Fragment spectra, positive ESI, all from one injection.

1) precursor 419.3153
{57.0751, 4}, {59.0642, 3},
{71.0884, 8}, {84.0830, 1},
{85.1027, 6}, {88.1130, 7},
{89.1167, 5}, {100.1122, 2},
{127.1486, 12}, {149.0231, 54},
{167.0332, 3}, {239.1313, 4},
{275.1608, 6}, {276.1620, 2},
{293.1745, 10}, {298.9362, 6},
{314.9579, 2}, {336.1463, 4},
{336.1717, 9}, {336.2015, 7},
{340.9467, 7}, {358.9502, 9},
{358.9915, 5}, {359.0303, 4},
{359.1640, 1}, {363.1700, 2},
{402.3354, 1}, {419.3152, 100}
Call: Ion C26H43O4+, likely [M+H]+ of C26H42O4; structure open. Class: Benzene and substituted derivatives. RT 9.5 min.
Assigned peaks: m/z 127.1486 C9H19+; m/z 149.0231 C8H5O3+; m/z 167.0332 C8H7O4+; m/z 293.1745 C17H25O4+ (loss of C9H18); m/z 419.3152 C26H43O4+ (precursor)

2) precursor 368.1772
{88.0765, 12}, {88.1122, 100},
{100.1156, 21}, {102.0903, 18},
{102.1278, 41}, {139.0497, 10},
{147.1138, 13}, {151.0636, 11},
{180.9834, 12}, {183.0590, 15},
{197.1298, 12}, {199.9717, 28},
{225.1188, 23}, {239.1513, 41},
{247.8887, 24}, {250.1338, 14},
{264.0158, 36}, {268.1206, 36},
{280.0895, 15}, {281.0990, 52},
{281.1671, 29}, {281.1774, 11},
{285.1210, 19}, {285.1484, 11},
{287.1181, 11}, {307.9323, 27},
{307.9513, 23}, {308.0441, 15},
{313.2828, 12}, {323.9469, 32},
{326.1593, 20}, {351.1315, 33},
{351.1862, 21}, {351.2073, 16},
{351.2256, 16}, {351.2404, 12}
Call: By mass alone: 139.0497 C6H7N2O2+, 102.1278 C6H16N+, 88.1122 C5H14N+, 88.0765 C4H10NO+. No confident formula. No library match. RT 10.9 min.

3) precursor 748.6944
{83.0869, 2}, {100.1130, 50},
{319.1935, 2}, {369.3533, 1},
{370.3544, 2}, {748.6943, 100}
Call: Tentative composition C51H90NO2+. RT 10.7 min.

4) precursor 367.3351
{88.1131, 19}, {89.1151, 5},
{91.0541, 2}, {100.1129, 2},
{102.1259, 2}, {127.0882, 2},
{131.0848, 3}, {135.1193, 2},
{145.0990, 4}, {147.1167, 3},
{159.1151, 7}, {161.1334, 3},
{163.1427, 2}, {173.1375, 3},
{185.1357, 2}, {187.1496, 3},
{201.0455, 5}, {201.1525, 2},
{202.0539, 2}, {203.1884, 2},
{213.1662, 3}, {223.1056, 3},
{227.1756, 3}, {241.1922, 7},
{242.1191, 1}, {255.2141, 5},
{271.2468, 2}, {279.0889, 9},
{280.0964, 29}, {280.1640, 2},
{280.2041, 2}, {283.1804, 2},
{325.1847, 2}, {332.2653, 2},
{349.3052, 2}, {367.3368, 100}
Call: Tentative composition C27H43+. This scan alone may not settle the call. RT 10.5 min.

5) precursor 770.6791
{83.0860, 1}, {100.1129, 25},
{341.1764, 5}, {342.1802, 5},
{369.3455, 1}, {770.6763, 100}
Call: By mass alone: 100.1129 C6H14N+, 83.0860 C6H11+. No confident formula. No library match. RT 10.4 min.

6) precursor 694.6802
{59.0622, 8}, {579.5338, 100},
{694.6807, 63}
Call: Likely inorganic or metal-containing ion. RT 8.7 min.

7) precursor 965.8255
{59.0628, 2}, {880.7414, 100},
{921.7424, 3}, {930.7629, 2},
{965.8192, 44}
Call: Tentative composition C61H109N2O6+. This ion alone may not settle the call. RT 10.3 min.
Assigned peaks: m/z 880.7414 C56H98NO6+ (loss of C5H11N); m/z 965.8192 C61H109N2O6+ (precursor)

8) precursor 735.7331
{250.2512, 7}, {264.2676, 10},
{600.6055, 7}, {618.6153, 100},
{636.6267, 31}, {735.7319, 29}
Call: Tentatively the lipid Cer 47:2;O2 (C47H91NO3, [M+NH4]+). RT 8.7 min.
Assigned peaks: m/z 250.2512 C17H32N+; m/z 264.2676 C18H34N+; m/z 618.6153 C41H80NO2+ (loss of C6H15NO); m/z 636.6267 C41H82NO3+ (loss of C6H13N); m/z 735.7319 C47H95N2O3+ (precursor)

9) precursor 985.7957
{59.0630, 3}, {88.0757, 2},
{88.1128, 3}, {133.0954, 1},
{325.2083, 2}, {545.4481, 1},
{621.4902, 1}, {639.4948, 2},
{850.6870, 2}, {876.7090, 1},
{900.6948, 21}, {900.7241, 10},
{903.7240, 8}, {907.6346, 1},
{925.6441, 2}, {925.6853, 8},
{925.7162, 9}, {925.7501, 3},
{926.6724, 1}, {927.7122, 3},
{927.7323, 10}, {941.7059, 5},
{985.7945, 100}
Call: Tentative composition C63H105N2O6+. This ion alone may not settle the call. RT 10.0 min.
Assigned peaks: m/z 88.0757 C4H10NO+; m/z 88.1128 C5H14N+; m/z 639.4948 C41H67O5+; m/z 850.6870 C54H92NO6+ (loss of C9H13N); m/z 876.7090 C56H94NO6+ (loss of C7H11N); m/z 900.6948 C57H92N2O6+•; m/z 900.7241 C62H94NO3+ (loss of CH11NO3); m/z 925.7162 C60H95NO6+•; m/z 925.7501 C61H99NO5+•; m/z 927.7122 C59H95N2O6+ (loss of C4H10); m/z 927.7323 C60H97NO6+•; m/z 985.7945 C63H105N2O6+ (precursor)

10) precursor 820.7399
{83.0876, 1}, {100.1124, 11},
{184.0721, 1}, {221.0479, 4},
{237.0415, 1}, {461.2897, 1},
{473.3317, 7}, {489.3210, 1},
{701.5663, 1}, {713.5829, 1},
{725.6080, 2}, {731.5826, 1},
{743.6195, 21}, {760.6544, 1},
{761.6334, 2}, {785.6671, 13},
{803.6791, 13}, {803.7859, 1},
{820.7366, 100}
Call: Tentative composition C51H98NO6+. This scan alone may not settle the call. RT 9.5 min.

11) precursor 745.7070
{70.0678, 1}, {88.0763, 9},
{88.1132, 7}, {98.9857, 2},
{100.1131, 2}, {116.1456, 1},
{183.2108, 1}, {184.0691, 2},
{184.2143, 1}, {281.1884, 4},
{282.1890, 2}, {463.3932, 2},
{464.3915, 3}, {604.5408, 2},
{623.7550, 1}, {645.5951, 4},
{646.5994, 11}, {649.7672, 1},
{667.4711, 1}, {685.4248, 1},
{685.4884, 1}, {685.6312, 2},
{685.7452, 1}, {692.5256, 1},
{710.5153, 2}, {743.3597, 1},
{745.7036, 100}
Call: By mass alone: 100.1131 C6H14N+, 88.1132 C5H14N+, 88.0763 C4H10NO+. No confident formula. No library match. RT 9.3 min.

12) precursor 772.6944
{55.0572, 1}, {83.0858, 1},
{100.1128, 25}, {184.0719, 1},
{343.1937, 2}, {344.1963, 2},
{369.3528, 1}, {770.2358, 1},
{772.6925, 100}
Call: Tentative composition C51H91NNaO2+. This ion alone may not settle the call. RT 10.6 min.
Assigned peaks: m/z 83.0858 C6H11+; m/z 100.1128 C6H14N+; m/z 772.6925 C51H91NNaO2+ (precursor)

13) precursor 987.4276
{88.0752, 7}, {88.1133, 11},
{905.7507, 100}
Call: By mass alone: 88.1133 C5H14N+, 88.0752 C4H10NO+. No confident formula. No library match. RT 10.4 min.

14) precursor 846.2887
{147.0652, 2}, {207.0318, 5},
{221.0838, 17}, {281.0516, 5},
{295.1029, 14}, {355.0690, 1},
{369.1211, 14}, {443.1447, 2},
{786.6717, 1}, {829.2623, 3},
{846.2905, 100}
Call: Likely siloxane background ion. RT 9.4 min.

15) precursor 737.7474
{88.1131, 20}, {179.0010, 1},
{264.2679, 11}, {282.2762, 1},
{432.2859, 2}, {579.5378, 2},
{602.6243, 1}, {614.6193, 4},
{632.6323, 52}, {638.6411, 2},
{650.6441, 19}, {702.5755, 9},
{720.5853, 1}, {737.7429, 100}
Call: By mass alone: 88.1131 C5H14N+. Tentative formulas, best first: C47H97N2O3+ 0.22. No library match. RT 8.9 min.

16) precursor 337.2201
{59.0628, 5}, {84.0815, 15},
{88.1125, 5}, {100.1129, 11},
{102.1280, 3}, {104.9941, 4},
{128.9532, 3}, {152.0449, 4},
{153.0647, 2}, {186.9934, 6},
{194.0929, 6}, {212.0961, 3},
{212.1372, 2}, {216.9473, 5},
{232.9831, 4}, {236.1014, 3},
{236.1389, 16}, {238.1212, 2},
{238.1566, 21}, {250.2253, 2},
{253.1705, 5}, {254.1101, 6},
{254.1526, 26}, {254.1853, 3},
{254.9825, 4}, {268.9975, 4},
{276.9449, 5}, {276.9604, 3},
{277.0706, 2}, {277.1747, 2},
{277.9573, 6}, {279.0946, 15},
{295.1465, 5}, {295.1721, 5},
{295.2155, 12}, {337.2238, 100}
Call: Losses from the precursor: C3H6 to 295.1721. By mass alone: 102.1280 C6H16N+, 100.1129 C6H14N+, 88.1125 C5H14N+, 84.0815 C5H10N+. Commonly read as 84.0815 (lysine or pipecolate immonium), though other structures fit. No confident formula. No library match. RT 11.3 min.

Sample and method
Species: Homo sapiens
Study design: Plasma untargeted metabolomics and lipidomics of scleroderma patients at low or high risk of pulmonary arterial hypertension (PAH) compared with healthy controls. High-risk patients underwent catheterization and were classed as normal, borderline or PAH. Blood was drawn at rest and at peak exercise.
Material: plasma
Clinical group: scleroderma, low risk of PAH
Method: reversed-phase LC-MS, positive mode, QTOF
Treatment: rest
Study: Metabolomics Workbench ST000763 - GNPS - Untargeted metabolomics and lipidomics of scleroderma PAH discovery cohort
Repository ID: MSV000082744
